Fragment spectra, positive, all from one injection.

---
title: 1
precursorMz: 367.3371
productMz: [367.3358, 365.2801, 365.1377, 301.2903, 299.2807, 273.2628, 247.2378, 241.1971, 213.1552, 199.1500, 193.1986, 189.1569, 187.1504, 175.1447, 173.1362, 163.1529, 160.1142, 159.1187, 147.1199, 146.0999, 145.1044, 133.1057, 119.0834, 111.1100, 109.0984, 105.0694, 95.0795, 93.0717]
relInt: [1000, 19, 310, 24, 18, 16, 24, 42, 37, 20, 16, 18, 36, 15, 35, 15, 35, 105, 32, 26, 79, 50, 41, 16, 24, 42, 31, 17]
Tentative composition C27H43+. This scan alone may not settle the call. Retention 8.0 min.

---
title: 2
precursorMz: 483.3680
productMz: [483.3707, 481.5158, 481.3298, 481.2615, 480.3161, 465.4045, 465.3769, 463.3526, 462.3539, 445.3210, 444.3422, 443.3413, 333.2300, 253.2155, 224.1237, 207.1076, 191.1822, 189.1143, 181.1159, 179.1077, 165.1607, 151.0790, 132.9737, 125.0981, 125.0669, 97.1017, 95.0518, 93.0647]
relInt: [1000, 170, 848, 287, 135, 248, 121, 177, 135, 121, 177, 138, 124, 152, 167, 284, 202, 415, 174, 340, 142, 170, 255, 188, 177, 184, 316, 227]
Tentative composition C28H51O6+. This ion alone may not settle the call. Much of the strong signal is not assigned to this ion. Retention 7.8 min.

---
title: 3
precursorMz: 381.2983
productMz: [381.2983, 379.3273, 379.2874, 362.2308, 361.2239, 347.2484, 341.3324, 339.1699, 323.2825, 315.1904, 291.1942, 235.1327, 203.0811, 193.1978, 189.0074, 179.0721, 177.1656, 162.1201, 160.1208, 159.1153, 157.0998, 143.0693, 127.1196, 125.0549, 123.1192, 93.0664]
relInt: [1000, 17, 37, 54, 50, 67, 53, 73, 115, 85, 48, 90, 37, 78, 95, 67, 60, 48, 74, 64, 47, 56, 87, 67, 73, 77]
Composition C21H42NaO4+; not identified further. This ion alone may not settle the call. Retention 7.8 min.

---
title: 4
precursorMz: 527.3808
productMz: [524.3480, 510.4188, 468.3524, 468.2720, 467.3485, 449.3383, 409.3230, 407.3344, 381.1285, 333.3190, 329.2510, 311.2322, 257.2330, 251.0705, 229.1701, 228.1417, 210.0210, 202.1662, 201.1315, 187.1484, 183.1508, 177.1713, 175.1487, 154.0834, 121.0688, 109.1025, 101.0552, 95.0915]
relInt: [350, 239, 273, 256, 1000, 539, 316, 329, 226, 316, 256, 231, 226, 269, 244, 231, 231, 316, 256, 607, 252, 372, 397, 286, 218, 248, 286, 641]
Neutral losses: C6H6 to 449.3383. By mass alone: 109.1025 C8H13+. No confident formula. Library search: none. Retention 7.9 min.

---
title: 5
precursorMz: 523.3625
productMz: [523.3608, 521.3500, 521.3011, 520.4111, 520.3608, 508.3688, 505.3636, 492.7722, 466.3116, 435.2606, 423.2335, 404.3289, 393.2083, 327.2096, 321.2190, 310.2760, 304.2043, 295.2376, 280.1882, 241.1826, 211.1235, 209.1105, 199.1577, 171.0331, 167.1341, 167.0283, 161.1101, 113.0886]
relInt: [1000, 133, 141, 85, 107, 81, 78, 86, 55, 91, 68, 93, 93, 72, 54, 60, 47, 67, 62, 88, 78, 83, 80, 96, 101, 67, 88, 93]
Composition C28H52NaO7+; not identified further. This ion alone may not settle the call. Retention 7.8 min.

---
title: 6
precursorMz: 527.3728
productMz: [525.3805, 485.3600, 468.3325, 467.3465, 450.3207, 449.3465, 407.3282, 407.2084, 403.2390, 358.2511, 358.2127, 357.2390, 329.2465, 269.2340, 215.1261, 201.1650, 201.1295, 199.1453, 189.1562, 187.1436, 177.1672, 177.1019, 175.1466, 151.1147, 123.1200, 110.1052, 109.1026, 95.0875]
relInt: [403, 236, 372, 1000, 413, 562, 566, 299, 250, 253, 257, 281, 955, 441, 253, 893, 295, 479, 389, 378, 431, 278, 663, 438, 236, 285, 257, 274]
Tentative composition C33H51O5+. Much of the strong signal is not assigned to this ion. Retention 7.9 min.

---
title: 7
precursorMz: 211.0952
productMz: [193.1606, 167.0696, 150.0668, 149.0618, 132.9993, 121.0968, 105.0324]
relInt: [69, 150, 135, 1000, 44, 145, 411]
Composition C11H15O4+; not identified further. This scan alone may not settle the call. Much of the strong signal is not assigned to this ion. Retention 7.7 min.

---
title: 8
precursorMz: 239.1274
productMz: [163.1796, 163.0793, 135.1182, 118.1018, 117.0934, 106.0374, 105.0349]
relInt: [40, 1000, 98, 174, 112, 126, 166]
Composition C13H19O4+; not identified further. This scan alone may not settle the call. Much of the strong signal is not assigned to this ion. Retention 7.8 min.

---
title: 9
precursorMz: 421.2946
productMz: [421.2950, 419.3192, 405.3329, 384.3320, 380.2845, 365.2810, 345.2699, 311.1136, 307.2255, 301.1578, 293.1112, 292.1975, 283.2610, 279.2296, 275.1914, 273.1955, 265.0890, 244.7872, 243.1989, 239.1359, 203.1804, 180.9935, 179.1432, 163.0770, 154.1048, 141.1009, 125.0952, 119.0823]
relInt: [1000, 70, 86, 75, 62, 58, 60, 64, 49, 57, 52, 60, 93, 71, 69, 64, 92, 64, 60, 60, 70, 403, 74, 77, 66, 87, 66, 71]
Tentative composition C23H42NaO5+. This ion alone may not settle the call. Retention 7.7 min.

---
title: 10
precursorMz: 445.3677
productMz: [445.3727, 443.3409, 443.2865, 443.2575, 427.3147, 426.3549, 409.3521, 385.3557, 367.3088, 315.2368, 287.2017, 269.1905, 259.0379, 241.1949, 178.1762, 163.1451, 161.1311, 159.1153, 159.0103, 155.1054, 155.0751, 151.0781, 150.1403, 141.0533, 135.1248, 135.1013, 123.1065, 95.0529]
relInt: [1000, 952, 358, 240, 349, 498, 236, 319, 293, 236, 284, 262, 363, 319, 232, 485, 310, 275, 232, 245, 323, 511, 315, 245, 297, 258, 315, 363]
Tentative composition C29H49O3+. This scan alone may not settle the call. Much of the strong signal is not assigned to this ion. Retention 7.8 min.

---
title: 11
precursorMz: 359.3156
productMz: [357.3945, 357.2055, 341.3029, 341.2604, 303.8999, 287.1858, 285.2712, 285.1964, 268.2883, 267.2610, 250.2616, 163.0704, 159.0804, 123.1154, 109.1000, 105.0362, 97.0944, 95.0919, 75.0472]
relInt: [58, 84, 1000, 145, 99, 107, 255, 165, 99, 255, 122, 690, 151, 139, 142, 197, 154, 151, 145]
Composition C21H43O4+; not identified further. This scan alone may not settle the call. Much of the strong signal is not assigned to this ion. Retention 7.8 min.

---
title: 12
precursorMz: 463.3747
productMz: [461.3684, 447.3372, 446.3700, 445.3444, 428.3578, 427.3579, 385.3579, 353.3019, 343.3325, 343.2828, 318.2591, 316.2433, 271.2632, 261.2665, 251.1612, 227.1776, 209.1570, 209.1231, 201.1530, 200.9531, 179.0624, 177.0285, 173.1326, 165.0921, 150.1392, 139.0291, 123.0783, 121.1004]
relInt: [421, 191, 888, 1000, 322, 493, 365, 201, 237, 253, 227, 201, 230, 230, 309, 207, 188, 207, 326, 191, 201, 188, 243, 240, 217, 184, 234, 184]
Tentative composition C29H51O4+. This scan alone may not settle the call. Much of the strong signal is not assigned to this ion. Retention 7.8 min.

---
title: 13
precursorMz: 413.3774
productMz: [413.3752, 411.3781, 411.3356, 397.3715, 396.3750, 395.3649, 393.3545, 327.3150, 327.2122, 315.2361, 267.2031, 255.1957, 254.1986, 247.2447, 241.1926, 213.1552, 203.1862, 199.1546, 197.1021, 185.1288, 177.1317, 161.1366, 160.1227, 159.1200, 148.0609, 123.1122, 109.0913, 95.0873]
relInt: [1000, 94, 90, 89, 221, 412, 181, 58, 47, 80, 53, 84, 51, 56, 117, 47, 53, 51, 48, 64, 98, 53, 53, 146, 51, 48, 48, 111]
Tentative composition C29H49O+. Retention 7.9 min.

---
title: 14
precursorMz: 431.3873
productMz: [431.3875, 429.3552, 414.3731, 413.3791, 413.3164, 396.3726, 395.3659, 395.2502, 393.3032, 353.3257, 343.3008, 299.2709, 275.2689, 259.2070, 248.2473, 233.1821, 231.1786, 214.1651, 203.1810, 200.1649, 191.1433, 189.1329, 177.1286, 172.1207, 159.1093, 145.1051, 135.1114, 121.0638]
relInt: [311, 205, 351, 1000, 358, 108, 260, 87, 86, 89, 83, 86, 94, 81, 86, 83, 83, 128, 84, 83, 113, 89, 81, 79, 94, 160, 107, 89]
Tentative composition C29H51O2+. Retention 7.9 min.
Peak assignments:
  121.0638 C8H9O+
  177.1286 C12H17O+
  191.1433 C13H19O+
  203.1810 C15H23+
  259.2070 C18H27O+
  299.2709 C22H35+
  343.3008 C24H39O+ loss of C5H12O
  395.3659 C29H47+ loss of 2 H2O
  413.3791 C29H49O+ loss of H2O
  431.3875 C29H51O2+ precursor

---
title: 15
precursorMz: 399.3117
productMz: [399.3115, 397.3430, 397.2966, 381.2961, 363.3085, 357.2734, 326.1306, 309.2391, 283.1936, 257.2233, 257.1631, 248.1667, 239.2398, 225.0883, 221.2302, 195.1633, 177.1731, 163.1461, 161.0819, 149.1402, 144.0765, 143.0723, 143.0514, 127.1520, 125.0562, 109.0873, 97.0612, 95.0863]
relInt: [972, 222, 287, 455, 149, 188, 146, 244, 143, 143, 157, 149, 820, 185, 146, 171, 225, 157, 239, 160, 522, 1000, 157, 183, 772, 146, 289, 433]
Tentative composition C23H43O5+. This scan alone may not settle the call. Much of the strong signal is not assigned to this ion. Retention 7.7 min.

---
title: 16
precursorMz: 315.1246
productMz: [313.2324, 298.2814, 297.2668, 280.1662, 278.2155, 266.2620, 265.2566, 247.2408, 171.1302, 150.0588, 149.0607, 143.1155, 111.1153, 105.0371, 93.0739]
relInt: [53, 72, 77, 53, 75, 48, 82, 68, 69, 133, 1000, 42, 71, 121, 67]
[M+H]+ of C18H18O5, probably Diethylene glycol dibenzoate, O=C(OCCOCCOC(=O)c1ccccc1)c1ccccc1. This scan alone may not settle the call. Retention 7.6 min.
Peak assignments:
  149.0607 C9H9O2+ (piece *CCOC(=O)c1ccccc1)
Chance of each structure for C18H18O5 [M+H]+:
  Diethylene glycol dibenzoate, O=C(OCCOCCOC(=O)c1ccccc1)c1ccccc1, p=76%
  not listed, p=24%

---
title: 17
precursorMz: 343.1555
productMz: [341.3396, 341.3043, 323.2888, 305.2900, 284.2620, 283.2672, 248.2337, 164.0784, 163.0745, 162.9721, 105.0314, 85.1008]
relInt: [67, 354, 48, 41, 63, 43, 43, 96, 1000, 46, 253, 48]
[M+H]+ of C20H22O5, probably Di(propylene glycol) dibenzoate, CC(COCC(C)OC(=O)c1ccccc1)OC(=O)c1ccccc1. This scan alone may not settle the call. Retention 7.8 min.
Peak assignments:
  85.1008 C6H13+
  163.0745 C10H11O2+ (piece *CC(C)OC(=O)c1ccccc1)
Chance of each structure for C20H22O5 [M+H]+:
  Di(propylene glycol) dibenzoate, CC(COCC(C)OC(=O)c1ccccc1)OC(=O)c1ccccc1, p=77%
  2-(2-benzoyloxypropoxy)propyl benzoate, CC(COC(=O)c1ccccc1)OCC(C)OC(=O)c1ccccc1, p=3%
  not listed, p=20%

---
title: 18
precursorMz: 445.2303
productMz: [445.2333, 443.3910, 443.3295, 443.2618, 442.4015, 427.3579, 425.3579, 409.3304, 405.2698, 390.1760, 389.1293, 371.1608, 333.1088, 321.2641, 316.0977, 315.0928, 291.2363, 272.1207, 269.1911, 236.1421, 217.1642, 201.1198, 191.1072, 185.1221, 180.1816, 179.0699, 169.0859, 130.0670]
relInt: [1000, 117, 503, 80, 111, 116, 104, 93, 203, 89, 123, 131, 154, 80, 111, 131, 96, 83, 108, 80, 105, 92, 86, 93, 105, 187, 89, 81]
Tentative composition C20H39NaO7P+. The call may need more than this one scan. Retention 7.7 min.

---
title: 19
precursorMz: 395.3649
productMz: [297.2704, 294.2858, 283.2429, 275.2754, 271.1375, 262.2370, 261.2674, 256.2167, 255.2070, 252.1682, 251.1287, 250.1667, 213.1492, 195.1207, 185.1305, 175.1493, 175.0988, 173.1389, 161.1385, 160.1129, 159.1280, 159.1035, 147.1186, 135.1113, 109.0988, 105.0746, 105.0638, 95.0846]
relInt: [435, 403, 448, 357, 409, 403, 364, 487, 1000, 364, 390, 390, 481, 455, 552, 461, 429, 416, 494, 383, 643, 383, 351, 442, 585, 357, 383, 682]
Tentative composition C29H47+. This scan alone may not settle the call. Much of the strong signal is not assigned to this ion. Retention 7.9 min.

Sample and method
Source: Homo sapiens
MS platform: maXis
Sample: clinical group: deceased; extract: 80% methanol; method: reverse phase C18, positive ESI, maXis II; material: skin swab; treatment: decomposition of donor body outdoors
Project: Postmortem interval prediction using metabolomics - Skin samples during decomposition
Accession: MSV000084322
